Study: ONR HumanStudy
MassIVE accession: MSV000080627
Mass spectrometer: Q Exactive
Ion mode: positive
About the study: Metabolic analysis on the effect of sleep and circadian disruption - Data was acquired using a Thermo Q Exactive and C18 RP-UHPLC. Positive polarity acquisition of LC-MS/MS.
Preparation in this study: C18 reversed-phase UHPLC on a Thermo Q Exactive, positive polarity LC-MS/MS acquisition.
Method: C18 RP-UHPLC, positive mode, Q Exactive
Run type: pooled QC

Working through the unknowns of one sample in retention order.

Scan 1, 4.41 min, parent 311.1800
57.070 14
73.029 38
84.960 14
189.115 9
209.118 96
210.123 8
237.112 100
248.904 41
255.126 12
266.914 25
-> Formula: undetermined. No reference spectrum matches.

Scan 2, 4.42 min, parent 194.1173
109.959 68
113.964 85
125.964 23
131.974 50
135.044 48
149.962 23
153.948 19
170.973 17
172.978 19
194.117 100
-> Ion formula probably C11H16NO2+. Some main peaks are unassigned, so the spectrum may be mixed.

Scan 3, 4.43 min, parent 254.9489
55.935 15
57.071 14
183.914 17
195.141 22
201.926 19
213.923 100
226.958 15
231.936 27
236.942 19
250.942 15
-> Likely inorganic or metal-containing ion.

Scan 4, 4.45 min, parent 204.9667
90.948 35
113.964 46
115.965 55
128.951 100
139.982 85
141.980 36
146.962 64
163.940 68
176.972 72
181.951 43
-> Likely inorganic or metal-containing ion.

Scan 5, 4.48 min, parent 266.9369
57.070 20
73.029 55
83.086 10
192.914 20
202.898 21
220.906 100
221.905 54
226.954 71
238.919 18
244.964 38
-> Likely inorganic or metal-containing ion.

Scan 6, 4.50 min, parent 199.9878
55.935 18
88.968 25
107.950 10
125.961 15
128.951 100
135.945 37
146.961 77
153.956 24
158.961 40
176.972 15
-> Likely inorganic or metal-containing ion.

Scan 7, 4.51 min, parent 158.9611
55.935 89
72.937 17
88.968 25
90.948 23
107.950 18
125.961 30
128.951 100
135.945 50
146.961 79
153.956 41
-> Likely inorganic or metal-containing ion.

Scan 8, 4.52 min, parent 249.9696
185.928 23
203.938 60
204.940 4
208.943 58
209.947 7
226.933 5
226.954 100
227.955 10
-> Likely inorganic or metal-containing ion.

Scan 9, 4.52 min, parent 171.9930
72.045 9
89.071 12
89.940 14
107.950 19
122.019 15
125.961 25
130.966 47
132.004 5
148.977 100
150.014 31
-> Likely inorganic or metal-containing ion.

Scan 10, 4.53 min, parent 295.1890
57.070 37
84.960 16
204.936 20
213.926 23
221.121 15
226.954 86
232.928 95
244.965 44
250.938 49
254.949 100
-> Ion formula probably C17H27O4+. A better scan would help confirm this. Some main peaks are unassigned, so the spectrum may be mixed.

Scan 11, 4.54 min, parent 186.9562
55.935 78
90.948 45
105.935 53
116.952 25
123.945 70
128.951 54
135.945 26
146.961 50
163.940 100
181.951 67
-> Likely inorganic or metal-containing ion.

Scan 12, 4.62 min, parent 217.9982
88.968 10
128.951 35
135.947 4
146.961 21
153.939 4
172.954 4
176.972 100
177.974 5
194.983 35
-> Likely inorganic or metal-containing ion.

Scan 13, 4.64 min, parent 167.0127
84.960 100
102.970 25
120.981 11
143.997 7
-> Likely inorganic or metal-containing ion.

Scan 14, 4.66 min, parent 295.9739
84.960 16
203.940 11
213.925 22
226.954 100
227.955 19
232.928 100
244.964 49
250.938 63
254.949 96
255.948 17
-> Likely inorganic or metal-containing ion.

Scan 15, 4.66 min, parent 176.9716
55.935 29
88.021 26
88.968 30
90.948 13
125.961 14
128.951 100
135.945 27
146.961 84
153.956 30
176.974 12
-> Likely inorganic or metal-containing ion.
